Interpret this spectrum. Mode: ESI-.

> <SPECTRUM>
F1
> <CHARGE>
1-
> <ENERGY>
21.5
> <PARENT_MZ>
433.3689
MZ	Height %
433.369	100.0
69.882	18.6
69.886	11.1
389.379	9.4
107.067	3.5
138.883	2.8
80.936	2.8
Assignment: Composition C28H49O3-; not identified further. This scan alone may not settle the call. Retention 15.4 min.

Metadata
Organism or sample type: Solanum lycopersicum
Instrument: Thermo Q Exactive Plus Orbitrap
Study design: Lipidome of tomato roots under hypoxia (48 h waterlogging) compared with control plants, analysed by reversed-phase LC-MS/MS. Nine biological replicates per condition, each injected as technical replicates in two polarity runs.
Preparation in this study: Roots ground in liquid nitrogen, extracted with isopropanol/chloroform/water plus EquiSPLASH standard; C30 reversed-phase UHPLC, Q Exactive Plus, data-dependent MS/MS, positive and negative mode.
Run details: extract: isopropanol/chloroform/methanol lipid extraction; strain: Moneymaker; material: roots; treatment: control (no waterlogging); method: C30 reversed phase, negative mode
Data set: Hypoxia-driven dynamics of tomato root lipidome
